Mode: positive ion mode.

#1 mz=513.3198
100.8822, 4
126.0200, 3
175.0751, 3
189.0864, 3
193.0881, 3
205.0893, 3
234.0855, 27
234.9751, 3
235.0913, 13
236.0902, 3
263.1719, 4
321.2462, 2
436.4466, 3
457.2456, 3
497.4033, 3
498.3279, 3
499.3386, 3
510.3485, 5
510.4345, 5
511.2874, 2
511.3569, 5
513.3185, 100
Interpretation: Ion formula probably C29H46NaO6+. A better scan would help confirm this. RT 10.1 min.

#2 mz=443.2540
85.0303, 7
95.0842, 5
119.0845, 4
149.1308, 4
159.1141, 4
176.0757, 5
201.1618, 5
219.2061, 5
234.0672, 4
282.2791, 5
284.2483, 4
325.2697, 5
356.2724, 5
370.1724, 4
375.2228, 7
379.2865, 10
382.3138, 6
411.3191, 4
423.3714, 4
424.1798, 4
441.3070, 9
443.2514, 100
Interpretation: Ion formula probably C21H41NaO6P+. Another ion of the same compound would help confirm this. RT 10.1 min.

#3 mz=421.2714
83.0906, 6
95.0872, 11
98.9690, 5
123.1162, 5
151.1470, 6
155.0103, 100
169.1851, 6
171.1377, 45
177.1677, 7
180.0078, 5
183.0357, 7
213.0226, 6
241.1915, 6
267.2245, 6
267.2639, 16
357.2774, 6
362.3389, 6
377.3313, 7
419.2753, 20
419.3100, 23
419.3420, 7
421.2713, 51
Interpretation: Ion formula probably C21H42O6P+. (p = 0.60). RT 10.1 min.
Fragment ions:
  m/z 123.1162 C9H15+
  m/z 151.1470 C11H19+
  m/z 155.0103 C3H8O5P+
  m/z 171.1377 C10H19O2+
  m/z 421.2713 C21H42O6P+ (precursor)
Structure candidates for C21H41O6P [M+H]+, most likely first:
  CPA(18:0/0:0), CCCCCCCCCCCCCCCCCC(=O)OCC1COP(=O)(O)O1, p=0.18
  CCCCCCCC=CCCCCCCCCC1OCC(COP(=O)(O)O)O1, p=0.07
  something else, p=0.75

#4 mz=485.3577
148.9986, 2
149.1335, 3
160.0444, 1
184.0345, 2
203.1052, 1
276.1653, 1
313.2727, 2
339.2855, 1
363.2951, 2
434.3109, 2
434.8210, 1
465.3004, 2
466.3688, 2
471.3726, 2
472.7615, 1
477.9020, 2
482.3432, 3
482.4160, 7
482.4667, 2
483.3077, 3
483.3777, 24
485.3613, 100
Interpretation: Ion formula probably C29H50NaO4+. Another ion of the same compound would help confirm this. RT 10.1 min.

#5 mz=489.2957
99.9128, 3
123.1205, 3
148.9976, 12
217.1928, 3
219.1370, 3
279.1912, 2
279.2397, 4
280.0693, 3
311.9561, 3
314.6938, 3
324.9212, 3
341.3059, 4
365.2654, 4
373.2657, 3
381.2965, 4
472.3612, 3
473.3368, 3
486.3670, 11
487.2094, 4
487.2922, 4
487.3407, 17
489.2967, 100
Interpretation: Ion formula probably C23H47NaO7P+. Another ion of the same compound would help confirm this. RT 10.1 min.

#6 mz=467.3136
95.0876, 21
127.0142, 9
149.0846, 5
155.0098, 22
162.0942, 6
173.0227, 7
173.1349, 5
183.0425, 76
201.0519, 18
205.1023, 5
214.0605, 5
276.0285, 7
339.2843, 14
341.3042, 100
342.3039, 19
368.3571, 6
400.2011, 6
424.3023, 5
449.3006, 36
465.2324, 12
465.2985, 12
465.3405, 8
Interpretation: C23H48O7P+; most likely C23H47O7P as [M+H]+. No structure assigned. (p = 0.84). RT 10.1 min.
Fragment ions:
  m/z 155.0098 C3H8O5P+
  m/z 183.0425 C5H12O5P+
  m/z 201.0519 C5H14O6P+
  m/z 341.3042 C21H41O3+ loss of C2H7O4P
  m/z 449.3006 C23H46O6P+ loss of H2O
Structure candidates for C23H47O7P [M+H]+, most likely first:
  CCCCCCCCCCCCCCCCCC(=O)OCC(O)COP(=O)(O)OCC (in silico), p=0.15
  CCCCCCCCCCCCCCCCCC(=O)OCC(O)COP(=O)(OC)OC (in silico), p=0.06
  something else, p=0.79

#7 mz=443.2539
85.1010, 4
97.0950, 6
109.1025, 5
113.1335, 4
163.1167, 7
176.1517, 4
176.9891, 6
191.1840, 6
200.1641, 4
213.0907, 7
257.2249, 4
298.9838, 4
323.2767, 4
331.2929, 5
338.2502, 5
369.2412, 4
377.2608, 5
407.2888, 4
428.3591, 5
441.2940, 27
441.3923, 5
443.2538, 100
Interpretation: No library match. Formula: undetermined. Low-mass fragments fit 113.1335 C8H17+, 85.1010 C6H13+. RT 10.1 min.

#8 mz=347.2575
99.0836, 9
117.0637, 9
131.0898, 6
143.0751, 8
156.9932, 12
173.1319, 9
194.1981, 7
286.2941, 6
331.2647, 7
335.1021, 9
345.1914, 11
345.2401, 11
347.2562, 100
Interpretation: Ion formula probably C20H36NaO3+. A better scan would help confirm this. RT 10.1 min.

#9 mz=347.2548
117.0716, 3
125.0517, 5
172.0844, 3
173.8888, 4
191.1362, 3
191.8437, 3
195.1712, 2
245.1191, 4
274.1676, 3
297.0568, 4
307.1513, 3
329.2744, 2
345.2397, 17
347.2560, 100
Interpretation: Ion formula probably C20H36NaO3+. A better scan would help confirm this. RT 10.1 min.

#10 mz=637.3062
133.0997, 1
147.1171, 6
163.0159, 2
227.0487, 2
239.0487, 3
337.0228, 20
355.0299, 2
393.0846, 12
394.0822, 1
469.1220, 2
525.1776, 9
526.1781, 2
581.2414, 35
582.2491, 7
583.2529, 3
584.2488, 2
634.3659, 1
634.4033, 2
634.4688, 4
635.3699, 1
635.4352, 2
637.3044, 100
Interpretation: Ion formula probably C33H51O8P2+. (p = 0.58). RT 10.2 min.
Fragment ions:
  m/z 147.1171 C11H15+
  m/z 163.0159 C5H8O4P+
  m/z 337.0228 C11H15O8P2+
  m/z 393.0846 C15H23O8P2+
  m/z 525.1776 C25H35O8P2+ loss of C8H16
  m/z 581.2414 C29H43O8P2+ loss of C4H8
  m/z 582.2491 C29H44O8P2+•
  m/z 637.3044 C33H51O8P2+ (precursor)
Structure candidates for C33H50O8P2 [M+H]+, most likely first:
  CC(C)(C)c1ccc(OP2(=O)OCC3(CO2)COP(=O)(Oc2ccc(C(C)(C)C)cc2C(C)(C)C)OC3)c(C(C)(C)C)c1, p=0.47
  something else, p=0.53

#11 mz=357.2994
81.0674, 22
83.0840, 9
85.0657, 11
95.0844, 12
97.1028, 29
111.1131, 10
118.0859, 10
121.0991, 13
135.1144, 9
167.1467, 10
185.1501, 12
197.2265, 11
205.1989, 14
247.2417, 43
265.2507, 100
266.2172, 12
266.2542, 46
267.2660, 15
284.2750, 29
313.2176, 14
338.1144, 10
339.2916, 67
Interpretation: C21H41O4+; most likely C21H40O4 as [M+H]+. No structure assigned. (p = 0.79). RT 10.1 min.
Fragment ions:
  m/z 85.0657 C5H9O+
  m/z 95.0844 C7H11+
  m/z 197.2265 C14H29+ loss of C7H12O4
  m/z 247.2417 C18H31+ loss of C3H10O4
  m/z 265.2507 C18H33O+ loss of C3H8O3
  m/z 339.2916 C21H39O3+ loss of H2O

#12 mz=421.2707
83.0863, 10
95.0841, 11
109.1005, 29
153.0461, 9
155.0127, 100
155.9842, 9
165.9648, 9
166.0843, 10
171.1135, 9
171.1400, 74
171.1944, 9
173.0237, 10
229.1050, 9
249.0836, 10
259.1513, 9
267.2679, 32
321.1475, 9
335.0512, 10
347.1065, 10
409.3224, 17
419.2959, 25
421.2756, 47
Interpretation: Ion formula probably C21H42O6P+. A better scan would help confirm this. RT 10.0 min.

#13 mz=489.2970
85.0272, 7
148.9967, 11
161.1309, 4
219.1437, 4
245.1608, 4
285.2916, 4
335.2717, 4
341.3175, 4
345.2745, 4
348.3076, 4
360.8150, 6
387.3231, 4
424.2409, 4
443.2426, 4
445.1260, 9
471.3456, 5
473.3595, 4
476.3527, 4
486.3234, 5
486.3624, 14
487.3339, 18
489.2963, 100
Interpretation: Ion formula probably C23H47NaO7P+. Another ion of the same compound would help confirm this. RT 10.2 min.

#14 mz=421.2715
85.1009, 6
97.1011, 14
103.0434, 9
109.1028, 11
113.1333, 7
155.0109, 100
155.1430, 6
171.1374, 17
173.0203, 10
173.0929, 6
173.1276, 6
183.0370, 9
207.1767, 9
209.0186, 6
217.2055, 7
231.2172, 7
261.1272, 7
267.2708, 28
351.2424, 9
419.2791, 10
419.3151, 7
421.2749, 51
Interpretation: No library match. Formula: undetermined. Low-mass fragments fit 113.1333 C8H17+, 97.1011 C7H13+, 85.1009 C6H13+. RT 10.1 min.

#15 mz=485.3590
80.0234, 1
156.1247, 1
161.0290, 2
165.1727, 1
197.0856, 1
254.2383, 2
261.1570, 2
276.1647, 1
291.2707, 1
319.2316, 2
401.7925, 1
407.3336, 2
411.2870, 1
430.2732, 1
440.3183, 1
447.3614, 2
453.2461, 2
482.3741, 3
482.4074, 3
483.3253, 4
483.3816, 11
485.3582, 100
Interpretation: Ion formula probably C29H50NaO4+. Another ion of the same compound would help confirm this. RT 10.0 min.

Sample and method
Organism or sample type: Mus musculus
Acquired on: maXis
Preparation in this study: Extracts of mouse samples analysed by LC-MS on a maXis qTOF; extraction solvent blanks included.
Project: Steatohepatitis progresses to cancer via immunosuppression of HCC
Keywords: HCC, NAFLD, NASH
